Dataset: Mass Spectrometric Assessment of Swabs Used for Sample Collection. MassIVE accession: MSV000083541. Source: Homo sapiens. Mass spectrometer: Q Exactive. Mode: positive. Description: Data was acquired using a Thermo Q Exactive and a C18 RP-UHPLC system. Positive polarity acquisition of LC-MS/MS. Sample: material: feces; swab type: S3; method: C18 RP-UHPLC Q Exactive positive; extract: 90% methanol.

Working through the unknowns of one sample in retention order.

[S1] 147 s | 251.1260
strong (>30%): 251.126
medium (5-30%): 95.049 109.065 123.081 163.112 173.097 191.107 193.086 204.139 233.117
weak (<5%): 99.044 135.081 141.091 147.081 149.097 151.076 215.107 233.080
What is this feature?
Small ions: 141.091 C8H13O2+, 135.081 C9H11O+, 123.081 C8H11O+, 109.065 C7H9O+, 99.044 C5H7O2+, 95.049 C6H7O+. No confident formula. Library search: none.

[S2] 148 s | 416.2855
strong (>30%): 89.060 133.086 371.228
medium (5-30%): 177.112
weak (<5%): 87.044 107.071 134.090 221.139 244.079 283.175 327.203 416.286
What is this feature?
C18H42NO9+; most likely C18H38O9 as [M+NH4]+. No structure assigned. Likely class: Organooxygen compounds. Confidence 0.84.
Possible structures for C18H38O9 [M+NH4]+ (probability): 41% 3,6,9,12,15,18,21,24-octaoxahexacosan-1-ol, CCOCCOCCOCCOCCOCCOCCOCCOCCO | 59% none of these
Assigned peaks: m/z 416.286 C18H42NO9+ (precursor) | m/z 371.228 C16H35O9+ loss of C2H7N | m/z 283.175 C12H27O7+ | m/z 177.112 C8H17O4+ | m/z 89.060 C4H9O2+

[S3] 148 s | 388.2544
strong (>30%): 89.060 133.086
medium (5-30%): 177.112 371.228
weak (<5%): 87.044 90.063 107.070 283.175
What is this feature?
[M+NH4]+ of C16H34O9, probably Octaethylene glycol, OCCOCCOCCOCCOCCOCCOCCOCCO. Likely class: Organooxygen compounds. Confidence 0.79.
Possible structures for C16H34O9 [M+NH4]+ (probability): 79% Octaethylene glycol, OCCOCCOCCOCCOCCOCCOCCOCCO | 21% none of these
Assigned peaks: m/z 371.228 C16H35O9+ loss of NH3 | m/z 177.112 C8H17O4+ (piece *CCOCCOCCOCCO) | m/z 89.060 C4H9O2+ (piece *CCOCCO) | m/z 87.044 C4H7O2+

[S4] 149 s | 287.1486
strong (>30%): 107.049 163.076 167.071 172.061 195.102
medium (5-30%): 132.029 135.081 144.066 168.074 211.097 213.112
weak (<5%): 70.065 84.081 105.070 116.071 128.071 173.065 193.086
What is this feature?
Tentatively COc1cc(CCCO)cc(OC)c1OC(CO)CO (C14H22O6, [M+H]+). Likely class: Benzene and substituted derivatives. Confidence 0.65.
Possible structures for C14H22O6 [M+H]+ (probability): 65% COc1cc(CCCO)cc(OC)c1OC(CO)CO | 35% none of these
Assigned peaks: m/z 213.112 C11H17O4+ loss of C3H6O2 | m/z 211.097 C11H15O4+ loss of C3H8O2 | m/z 195.102 C11H15O3+ loss of C3H8O3 | m/z 193.086 C11H13O3+ loss of C3H10O3 | m/z 167.071 C9H11O3+ | m/z 135.081 C9H11O+ | m/z 107.049 C7H7O+

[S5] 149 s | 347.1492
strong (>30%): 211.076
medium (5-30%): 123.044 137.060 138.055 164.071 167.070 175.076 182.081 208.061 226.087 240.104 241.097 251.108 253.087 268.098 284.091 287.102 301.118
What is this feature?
Probably not a sample metabolite as such: calcium adduct ion, CaC13H27N2O6+. Confidence 0.56.

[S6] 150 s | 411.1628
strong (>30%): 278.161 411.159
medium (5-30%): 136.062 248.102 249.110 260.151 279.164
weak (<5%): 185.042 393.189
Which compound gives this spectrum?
Neutral losses: C6H10O5 to 249.110. Small ions: 136.062 C5H6N5+. No confident formula. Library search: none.

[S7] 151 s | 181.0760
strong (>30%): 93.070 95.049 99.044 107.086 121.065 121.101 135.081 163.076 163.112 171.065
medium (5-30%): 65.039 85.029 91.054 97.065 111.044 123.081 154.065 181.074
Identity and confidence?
Composition C12H9N2+; not identified further. This scan alone may not settle the call. Much of the strong signal is not assigned to this ion.

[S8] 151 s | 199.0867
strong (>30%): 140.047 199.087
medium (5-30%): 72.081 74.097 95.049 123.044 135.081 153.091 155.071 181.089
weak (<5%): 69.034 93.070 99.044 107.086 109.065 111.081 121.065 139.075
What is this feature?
Composition C12H11N2O+; not identified further. This scan alone may not settle the call.
